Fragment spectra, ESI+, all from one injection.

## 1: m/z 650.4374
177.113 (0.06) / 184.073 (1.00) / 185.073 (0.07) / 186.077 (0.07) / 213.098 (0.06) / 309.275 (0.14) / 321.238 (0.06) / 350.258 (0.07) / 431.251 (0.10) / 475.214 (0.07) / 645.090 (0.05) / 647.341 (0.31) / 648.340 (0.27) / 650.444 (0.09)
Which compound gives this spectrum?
Likely the lipid PC 25:1;O (C33H64NO9P, [M+H]+). Estimated probability 0.76. Elutes at 10.0 min.
Fragment ions: m/z 650.444 C33H65NO9P+ precursor; m/z 431.251 C22H40O6P+; m/z 309.275 C20H37O2+; m/z 184.073 C5H15NO4P+

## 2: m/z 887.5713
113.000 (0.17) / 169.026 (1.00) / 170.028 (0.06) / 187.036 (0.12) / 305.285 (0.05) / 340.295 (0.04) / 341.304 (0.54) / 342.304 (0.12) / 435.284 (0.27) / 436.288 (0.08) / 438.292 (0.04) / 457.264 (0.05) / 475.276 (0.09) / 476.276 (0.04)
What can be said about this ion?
Tentative composition C44H89O13P2+. This ion alone may not settle the call. Estimated probability 0.66. Elutes at 10.5 min.
Fragment ions: m/z 435.284 C22H44O6P+; m/z 341.304 C21H41O3+; m/z 305.285 C21H37O+; m/z 187.036 C4H12O6P+; m/z 169.026 C4H10O5P+; m/z 113.000 CH6O4P+

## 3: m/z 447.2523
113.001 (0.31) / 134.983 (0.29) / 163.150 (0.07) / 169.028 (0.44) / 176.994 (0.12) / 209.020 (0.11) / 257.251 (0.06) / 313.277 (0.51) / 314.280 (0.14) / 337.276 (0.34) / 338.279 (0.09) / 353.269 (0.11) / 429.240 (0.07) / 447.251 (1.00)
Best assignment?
Mass differences fit H2O to 429.240. Formula: undetermined. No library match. Elutes at 9.5 min.

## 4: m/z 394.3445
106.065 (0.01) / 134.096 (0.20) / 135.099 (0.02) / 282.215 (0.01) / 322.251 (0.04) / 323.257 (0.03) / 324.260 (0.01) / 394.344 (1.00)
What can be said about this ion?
Tentatively DODPA, CC(C)(C)CC(C)(C)c1ccc(Nc2ccc(C(C)(C)CC(C)(C)C)cc2)cc1 (C28H43N, [M+H]+). Likely class: Benzene and substituted derivatives. Estimated probability 0.57. Elutes at 13.4 min.
Candidates for C28H43N [M+H]+, with the chance of each: DODPA, CC(C)(C)CC(C)(C)c1ccc(Nc2ccc(C(C)(C)CC(C)(C)C)cc2)cc1 0.57; CCCCCC(C)(C)c1ccc(Nc2ccc(C(C)(C)CCCCC)cc2)cc1 0.12; CCC(C)(C)C(C)(C)c1ccc(Nc2ccc(C(C)(C)C(C)(C)CC)cc2)cc1 0.04; other 0.27
Fragment ions: m/z 394.344 C28H44N+ precursor; m/z 322.251 C23H32N+ (loss of C5H12); m/z 134.096 C9H12N+

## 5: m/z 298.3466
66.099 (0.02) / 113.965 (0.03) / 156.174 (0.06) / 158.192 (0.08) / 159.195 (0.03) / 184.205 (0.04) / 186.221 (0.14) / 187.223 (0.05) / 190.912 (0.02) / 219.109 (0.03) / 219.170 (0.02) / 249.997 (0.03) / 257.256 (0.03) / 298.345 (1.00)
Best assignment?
Tentative composition C20H44N+. Elutes at 9.3 min.

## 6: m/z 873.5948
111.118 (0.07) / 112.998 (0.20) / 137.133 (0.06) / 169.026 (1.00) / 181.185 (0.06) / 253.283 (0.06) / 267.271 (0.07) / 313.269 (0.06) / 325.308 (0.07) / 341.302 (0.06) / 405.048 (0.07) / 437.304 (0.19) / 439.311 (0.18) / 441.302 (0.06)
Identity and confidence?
Small ions: 137.133 C10H17+. Formula: undetermined. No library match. Elutes at 11.2 min.

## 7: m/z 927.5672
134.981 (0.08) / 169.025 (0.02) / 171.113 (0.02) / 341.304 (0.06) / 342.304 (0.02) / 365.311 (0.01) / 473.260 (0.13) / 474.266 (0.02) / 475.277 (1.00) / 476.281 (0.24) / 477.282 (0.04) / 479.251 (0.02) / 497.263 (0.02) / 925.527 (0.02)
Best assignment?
Tentative composition C44H90NaO14P2+. Likely class: Glycerophospholipids. Estimated probability 0.88. Elutes at 10.5 min.
Fragment ions: m/z 341.304 C21H41O3+; m/z 134.981 CH5NaO4P+

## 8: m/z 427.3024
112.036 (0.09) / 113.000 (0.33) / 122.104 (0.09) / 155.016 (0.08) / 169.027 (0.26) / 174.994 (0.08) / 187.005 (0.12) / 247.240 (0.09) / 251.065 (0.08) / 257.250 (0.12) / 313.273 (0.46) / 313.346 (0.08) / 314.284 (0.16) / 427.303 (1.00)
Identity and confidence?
Mass differences fit C6H12O6 to 247.240. Formula: undetermined. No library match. Elutes at 10.7 min.

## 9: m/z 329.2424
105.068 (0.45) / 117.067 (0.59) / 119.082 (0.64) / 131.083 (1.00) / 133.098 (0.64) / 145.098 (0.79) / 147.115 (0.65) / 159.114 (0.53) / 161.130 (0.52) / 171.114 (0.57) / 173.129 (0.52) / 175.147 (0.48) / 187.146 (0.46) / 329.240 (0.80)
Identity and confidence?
Ranked ion formulas (unconfirmed): C20H34NaO2+, score 0.25. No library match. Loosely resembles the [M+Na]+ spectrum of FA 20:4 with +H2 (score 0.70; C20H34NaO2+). Elutes at 10.8 min.

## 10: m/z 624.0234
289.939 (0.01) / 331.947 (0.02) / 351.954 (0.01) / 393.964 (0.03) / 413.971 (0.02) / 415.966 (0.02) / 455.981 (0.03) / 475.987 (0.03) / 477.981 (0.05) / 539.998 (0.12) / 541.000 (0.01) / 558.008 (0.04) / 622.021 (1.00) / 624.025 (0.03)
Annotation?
Reads as inorganic or metal-containing ion. This scan alone may not settle the call. Estimated probability 0.76. Elutes at 9.5 min.

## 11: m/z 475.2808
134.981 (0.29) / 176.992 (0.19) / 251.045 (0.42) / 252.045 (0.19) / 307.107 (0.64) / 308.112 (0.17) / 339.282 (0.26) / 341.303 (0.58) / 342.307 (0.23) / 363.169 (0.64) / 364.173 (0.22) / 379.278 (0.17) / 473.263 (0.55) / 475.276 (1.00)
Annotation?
Composition C22H45NaO7P+; not identified further. This scan alone may not settle the call. Elutes at 11.2 min.

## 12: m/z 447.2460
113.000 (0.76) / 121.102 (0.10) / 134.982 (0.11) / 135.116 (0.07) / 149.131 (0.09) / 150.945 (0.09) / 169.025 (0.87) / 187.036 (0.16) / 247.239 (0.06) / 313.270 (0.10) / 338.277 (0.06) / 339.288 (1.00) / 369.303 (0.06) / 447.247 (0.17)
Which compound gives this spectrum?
Ranked ion formulas (unconfirmed): C20H41NaO7P+, score 0.21. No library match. Elutes at 10.0 min.

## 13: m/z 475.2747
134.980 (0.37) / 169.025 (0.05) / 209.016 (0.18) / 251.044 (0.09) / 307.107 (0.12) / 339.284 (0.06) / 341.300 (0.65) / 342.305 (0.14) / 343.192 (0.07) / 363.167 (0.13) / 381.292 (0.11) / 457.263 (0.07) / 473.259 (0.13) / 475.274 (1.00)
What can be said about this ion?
Composition C22H45NaO7P+; not identified further. Elutes at 10.9 min.

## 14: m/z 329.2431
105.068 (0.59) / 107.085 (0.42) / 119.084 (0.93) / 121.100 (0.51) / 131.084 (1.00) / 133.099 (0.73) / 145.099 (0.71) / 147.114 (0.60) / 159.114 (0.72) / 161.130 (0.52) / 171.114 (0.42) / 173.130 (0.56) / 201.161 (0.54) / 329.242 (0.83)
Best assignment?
Tentative composition C20H34NaO2+. This spectrum alone may not be enough to confirm it. Estimated probability 0.70. Elutes at 10.8 min.
Fragment ions: m/z 329.242 C20H34NaO2+ precursor; m/z 107.085 C8H11+

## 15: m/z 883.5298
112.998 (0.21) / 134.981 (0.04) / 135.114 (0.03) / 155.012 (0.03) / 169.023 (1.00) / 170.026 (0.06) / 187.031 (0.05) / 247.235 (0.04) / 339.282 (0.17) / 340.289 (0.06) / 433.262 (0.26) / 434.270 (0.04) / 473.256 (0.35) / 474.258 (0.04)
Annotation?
Tentative composition C45H81NaO13P+. This ion alone may not settle the call. Elutes at 9.8 min.

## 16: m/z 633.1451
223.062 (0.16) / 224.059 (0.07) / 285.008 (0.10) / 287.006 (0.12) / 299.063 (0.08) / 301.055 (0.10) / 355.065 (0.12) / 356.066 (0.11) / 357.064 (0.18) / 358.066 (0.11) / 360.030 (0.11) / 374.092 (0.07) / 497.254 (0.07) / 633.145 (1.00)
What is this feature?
Tentative composition C27H30NaO16+. This scan alone may not settle the call. Estimated probability 0.79. Elutes at 13.0 min.
Fragment ions: m/z 633.145 C27H30NaO16+ precursor; m/z 285.008 C7H9O12+

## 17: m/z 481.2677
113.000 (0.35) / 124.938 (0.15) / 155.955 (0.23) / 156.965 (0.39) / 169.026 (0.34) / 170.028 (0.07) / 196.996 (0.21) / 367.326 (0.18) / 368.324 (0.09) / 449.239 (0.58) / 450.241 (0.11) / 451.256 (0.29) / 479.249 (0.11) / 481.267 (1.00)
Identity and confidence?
Mass differences fit CH2O to 451.256, CH4O to 449.239. Formula: undetermined. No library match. Elutes at 11.3 min.

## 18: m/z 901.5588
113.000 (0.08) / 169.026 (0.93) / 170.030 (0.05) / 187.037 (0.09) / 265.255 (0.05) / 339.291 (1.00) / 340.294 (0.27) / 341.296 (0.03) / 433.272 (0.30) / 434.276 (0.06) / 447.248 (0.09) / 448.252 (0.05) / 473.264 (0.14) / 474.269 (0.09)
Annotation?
Tentative composition C44H87O14P2+. This ion alone may not settle the call. Estimated probability 0.82. Elutes at 9.7 min.
Fragment ions: m/z 169.026 C4H10O5P+; m/z 113.000 CH6O4P+

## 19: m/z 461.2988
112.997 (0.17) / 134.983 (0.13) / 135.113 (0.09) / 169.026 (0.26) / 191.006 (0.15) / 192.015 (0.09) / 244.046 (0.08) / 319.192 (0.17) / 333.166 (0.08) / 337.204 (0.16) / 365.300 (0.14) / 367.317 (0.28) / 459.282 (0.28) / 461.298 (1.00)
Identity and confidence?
Tentative composition C22H47NaO6P+. This ion alone may not settle the call. Elutes at 11.0 min.

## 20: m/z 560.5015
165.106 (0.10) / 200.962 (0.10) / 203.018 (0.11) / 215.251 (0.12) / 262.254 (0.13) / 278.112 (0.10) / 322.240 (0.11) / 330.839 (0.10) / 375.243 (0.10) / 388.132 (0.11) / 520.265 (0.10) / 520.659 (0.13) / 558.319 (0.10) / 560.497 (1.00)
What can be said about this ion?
Composition C34H67NNaO3+; not identified further. This ion alone may not settle the call. Elutes at 13.8 min.

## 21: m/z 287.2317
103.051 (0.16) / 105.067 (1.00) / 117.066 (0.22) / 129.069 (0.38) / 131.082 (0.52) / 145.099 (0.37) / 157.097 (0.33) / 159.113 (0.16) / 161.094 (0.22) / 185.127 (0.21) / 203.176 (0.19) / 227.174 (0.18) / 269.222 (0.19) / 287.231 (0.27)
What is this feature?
Mass differences fit H2O to 269.222. Formula: undetermined. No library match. Elutes at 10.9 min.

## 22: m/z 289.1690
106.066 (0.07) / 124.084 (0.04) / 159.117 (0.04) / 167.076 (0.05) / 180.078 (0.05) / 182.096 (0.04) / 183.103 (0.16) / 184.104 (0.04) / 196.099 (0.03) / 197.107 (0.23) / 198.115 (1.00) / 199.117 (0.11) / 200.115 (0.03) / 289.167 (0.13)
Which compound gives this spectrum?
Tentatively DTPD, Cc1ccccc1Nc1ccc(Nc2ccccc2C)cc1 (C20H20N2, [M+H]+). Likely class: Benzene and substituted derivatives. Estimated probability 0.65. Elutes at 9.9 min.
Candidates for C20H20N2 [M+H]+, with the chance of each: DTPD, Cc1ccccc1Nc1ccc(Nc2ccccc2C)cc1 0.65; 1-N,4-N-bis(4-methylphenyl)benzene-1,4-diamine, Cc1ccc(Nc2ccc(Nc3ccc(C)cc3)cc2)cc1 0.08; 1-N,4-N-bis(3-methylphenyl)benzene-1,4-diamine, Cc1cccc(Nc2ccc(Nc3cccc(C)c3)cc2)c1 0.03; other 0.24
Fragment ions: m/z 197.107 C13H13N2+ (loss of C7H8); m/z 182.096 C13H12N+; m/z 106.066 C7H8N+

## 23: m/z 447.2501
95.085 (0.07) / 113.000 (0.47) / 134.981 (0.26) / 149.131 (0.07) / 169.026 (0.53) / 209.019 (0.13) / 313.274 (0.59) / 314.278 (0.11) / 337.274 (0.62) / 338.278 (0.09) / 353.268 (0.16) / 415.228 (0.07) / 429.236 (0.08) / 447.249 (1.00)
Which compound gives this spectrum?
C20H41NaO7P+; most likely C20H41O7P as [M+Na]+. No structure assigned. This scan alone may not settle the call. Estimated probability 0.78. Elutes at 9.5 min.
Candidates for C20H41O7P [M+Na]+, with the chance of each: CCCCCCCCCCCCCCCC(=O)OCC(O)COP(=O)(O)OC 0.40; CCCCCCCCCCCCCCCC(=O)OC(CO)COP(=O)(O)OC (in silico) 0.03; other 0.57
Fragment ions: m/z 447.249 C20H41NaO7P+ precursor; m/z 429.236 C20H39NaO6P+ (loss of H2O); m/z 313.274 C19H37O3+; m/z 149.131 C11H17+; m/z 134.981 CH5NaO4P+; m/z 95.085 C7H11+

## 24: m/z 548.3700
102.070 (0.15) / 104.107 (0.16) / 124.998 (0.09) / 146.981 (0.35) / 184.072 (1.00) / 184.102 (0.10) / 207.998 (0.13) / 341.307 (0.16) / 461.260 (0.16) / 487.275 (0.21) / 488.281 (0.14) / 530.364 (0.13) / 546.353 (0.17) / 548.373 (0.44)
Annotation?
A weak lead: LPC 20:2, C28H54NO7P, [M+H]+. Estimated probability 0.70. Elutes at 9.3 min.
Fragment ions: m/z 548.373 C28H55NO7P+ precursor; m/z 341.307 C21H41O3+; m/z 207.998 C5H7NO6P+; m/z 184.072 C5H15NO4P+; m/z 104.107 C5H14NO+

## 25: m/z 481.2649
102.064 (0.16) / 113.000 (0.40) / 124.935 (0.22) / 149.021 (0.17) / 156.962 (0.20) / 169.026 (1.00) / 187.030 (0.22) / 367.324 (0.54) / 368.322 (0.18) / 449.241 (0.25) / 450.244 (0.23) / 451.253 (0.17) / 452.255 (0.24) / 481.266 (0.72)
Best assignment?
Mass differences fit CH2O to 451.253, CH4O to 449.241. Formula: undetermined. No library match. Elutes at 11.2 min.

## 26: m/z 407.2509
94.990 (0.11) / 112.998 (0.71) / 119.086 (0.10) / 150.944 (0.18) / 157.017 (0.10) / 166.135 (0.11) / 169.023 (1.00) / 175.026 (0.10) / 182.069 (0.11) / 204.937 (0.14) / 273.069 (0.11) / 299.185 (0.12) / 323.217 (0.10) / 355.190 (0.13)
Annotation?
Small ions: 169.023 C6H5N2O4+, 119.086 C9H11+. Formula: undetermined. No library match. Elutes at 10.8 min.

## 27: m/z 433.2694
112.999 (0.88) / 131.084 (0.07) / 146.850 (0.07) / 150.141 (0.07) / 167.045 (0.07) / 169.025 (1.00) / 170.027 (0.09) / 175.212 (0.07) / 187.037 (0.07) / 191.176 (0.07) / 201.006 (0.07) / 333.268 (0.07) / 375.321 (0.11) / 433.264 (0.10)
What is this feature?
Tentative composition C22H42O6P+. This scan alone may not settle the call. Estimated probability 0.70. Elutes at 11.6 min.
Fragment ions: m/z 169.025 C4H10O5P+; m/z 167.045 C5H12O4P+; m/z 112.999 CH6O4P+

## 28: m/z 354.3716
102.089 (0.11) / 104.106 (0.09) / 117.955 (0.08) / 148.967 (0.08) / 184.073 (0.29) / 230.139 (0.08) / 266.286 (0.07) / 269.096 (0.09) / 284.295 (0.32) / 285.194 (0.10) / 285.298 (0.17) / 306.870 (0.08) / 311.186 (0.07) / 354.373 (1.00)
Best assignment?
Small ions: 104.106 C5H14NO+. Often a marker: 104.106 (choline); isomers are possible. Formula: undetermined. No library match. Elutes at 12.9 min.

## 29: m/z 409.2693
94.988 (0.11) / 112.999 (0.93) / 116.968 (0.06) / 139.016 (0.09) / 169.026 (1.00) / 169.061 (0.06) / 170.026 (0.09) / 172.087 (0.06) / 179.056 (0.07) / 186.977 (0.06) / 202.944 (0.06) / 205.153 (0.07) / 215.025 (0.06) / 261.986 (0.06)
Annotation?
Ranked ion formulas (unconfirmed): C20H42O6P+, score 0.37. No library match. Elutes at 10.5 min.

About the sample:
Source: Homo sapiens
Instrument: maXis
Material: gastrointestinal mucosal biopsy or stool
Method: aqueous extract, maXis
Project: Human dataset
